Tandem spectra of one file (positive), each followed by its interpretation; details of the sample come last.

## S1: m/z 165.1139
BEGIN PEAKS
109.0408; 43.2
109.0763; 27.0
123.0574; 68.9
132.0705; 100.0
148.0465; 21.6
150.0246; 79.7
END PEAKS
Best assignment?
Tentative composition C8H13N4+. This scan alone may not settle the call. Some main peaks are unassigned, so the spectrum may be mixed. The spectrum may be mixed. Retention 12.8 min. Energy setting: 15.

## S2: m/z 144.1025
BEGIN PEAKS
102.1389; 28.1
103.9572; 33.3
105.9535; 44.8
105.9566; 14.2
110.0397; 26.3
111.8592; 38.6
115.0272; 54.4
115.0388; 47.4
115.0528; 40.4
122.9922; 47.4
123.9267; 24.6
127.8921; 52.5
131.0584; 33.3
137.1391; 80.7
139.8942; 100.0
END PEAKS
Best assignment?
Tentative composition C7H14NO2+. This scan alone may not settle the call. Some main peaks are unassigned, so the spectrum may be mixed. The spectrum may be mixed. Retention 12.9 min. Energy setting: 15.

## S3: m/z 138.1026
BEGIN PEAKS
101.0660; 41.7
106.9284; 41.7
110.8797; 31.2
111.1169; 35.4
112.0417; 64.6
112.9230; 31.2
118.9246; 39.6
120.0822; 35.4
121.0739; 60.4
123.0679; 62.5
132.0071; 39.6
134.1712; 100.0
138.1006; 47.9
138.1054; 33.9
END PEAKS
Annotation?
The ion is C7H12N3+. This scan alone may not settle the call. Some main peaks are unassigned, so the spectrum may be mixed. The spectrum may be mixed. Retention 12.9 min. Energy setting: 15.

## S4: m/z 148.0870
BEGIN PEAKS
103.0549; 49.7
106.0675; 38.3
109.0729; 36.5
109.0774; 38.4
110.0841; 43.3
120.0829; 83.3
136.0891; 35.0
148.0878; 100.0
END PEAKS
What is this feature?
Tentative composition C8H10N3+. This scan alone may not settle the call. Retention 12.9 min. Energy setting: 15.

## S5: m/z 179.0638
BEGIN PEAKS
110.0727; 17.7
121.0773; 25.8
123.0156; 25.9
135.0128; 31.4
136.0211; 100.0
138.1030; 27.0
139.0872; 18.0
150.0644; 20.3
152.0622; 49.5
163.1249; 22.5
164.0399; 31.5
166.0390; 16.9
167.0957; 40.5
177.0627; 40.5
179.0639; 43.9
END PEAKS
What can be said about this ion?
The ion is C9H11N2S+. This scan alone may not settle the call. The spectrum may be mixed. Retention 13.0 min. Energy setting: 15.

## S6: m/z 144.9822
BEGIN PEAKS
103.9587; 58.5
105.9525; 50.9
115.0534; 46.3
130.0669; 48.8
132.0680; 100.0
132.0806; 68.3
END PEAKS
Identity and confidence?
Tentative composition C5H2N2NaS+. This scan alone may not settle the call. Some main peaks are unassigned, so the spectrum may be mixed. Retention 13.0 min. Energy setting: 15.

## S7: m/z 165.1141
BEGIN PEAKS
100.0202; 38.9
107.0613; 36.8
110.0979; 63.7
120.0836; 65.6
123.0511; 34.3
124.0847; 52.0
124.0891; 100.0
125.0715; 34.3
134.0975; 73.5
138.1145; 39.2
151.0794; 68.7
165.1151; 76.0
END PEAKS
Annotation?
Tentative composition C8H13N4+. This scan alone may not settle the call. Some main peaks are unassigned, so the spectrum may be mixed. The spectrum may be mixed. Retention 13.2 min. Energy setting: 15.

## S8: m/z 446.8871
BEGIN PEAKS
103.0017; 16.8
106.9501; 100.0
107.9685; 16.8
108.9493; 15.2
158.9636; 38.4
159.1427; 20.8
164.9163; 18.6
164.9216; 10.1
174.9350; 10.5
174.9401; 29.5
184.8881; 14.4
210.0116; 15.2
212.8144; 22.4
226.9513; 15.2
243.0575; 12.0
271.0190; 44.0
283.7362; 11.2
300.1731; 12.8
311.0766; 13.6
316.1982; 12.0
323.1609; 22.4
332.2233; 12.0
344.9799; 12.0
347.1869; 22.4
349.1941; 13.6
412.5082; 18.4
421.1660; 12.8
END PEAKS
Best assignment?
Reads as inorganic or metal-containing ion. This scan alone may not settle the call. Retention 13.2 min. Energy setting: 15.

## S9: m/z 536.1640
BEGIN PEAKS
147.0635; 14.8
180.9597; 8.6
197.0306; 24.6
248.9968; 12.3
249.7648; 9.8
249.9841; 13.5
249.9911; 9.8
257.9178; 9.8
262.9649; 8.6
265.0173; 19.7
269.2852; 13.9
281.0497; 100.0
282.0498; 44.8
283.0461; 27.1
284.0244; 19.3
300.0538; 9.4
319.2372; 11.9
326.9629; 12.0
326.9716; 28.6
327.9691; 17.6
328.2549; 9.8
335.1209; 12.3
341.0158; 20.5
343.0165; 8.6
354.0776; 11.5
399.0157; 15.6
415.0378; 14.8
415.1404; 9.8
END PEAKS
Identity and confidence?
Reads as siloxane background ion. This scan alone may not settle the call. Retention 13.2 min. Energy setting: 15.

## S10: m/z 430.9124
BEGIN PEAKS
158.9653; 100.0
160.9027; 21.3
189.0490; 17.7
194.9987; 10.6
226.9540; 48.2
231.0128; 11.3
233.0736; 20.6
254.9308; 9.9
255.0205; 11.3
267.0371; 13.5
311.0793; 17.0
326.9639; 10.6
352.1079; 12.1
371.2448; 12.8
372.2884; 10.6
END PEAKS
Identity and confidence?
Probably not a sample metabolite as such: salt cluster ion, C6O6F9Na4+. This scan alone may not settle the call. Retention 13.2 min. Energy setting: 15.

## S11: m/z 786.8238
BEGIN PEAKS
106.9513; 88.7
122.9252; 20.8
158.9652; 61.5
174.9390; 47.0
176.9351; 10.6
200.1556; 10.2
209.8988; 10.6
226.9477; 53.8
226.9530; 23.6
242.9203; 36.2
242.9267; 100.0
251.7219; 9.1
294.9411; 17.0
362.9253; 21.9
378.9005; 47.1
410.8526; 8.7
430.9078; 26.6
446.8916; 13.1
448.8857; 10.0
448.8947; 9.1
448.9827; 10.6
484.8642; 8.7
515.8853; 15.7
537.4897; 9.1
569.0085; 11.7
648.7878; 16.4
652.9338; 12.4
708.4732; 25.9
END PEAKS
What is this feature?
Probably not a sample metabolite as such: salt cluster ion, C11H7O18F6Na9K+. This scan alone may not settle the call. Retention 13.3 min. Energy setting: 15.

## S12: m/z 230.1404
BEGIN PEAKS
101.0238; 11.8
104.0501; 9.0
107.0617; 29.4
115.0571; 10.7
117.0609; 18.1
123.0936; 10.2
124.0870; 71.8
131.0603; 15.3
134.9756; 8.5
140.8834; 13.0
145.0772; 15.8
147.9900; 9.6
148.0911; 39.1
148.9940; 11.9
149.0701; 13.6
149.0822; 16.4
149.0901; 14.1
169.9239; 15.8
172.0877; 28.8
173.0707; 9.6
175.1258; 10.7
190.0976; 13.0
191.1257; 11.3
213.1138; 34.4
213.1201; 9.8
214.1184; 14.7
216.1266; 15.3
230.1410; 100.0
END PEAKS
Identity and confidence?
Tentative composition C12H16N5+. This ion alone may not settle the call. Retention 13.4 min. Energy setting: 15.
Annotated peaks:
- 230.1410 C12H16N5+ precursor
- 213.1138 C12H13N4+ (NH3 lost)
- 172.0877 C10H10N3+ (C2H6N2 lost)
- 149.0822 C7H9N4+ (C5H7N lost)
- 145.0772 C9H9N2+ (C3H7N3 lost)
- 131.0603 C8H7N2+ (C4H9N3 lost)
- 124.0870 C6H10N3+
- 107.0617 C6H7N2+
- 104.0501 C7H6N+

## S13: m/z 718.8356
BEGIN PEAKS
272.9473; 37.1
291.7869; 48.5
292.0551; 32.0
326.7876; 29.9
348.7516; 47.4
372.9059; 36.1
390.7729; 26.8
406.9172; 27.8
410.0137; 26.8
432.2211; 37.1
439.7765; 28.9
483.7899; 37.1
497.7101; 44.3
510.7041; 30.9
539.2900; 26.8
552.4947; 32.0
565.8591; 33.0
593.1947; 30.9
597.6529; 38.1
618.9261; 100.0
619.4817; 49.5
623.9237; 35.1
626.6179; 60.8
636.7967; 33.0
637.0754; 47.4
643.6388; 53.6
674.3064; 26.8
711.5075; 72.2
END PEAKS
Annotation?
Probably not a sample metabolite as such: salt cluster ion, C10H10O20Na10K+. This scan alone may not settle the call. Retention 13.4 min. Energy setting: 15.

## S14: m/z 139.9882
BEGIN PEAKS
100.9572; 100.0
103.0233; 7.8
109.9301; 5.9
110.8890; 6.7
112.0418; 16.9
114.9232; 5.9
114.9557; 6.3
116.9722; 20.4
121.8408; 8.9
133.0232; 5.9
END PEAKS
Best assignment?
Reads as inorganic or metal-containing ion. This scan alone may not settle the call. Retention 13.4 min. Energy setting: 15.

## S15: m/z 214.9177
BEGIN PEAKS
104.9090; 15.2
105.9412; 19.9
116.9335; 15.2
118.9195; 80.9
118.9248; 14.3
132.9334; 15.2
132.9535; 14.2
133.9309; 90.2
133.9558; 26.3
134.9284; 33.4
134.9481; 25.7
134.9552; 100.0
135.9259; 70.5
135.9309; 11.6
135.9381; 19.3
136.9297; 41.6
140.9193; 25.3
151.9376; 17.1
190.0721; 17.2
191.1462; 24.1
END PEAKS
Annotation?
Reads as inorganic or metal-containing ion. This scan alone may not settle the call. Retention 13.4 min. Energy setting: 15.

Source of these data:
Instrument: Waters SYNAPT G2-S
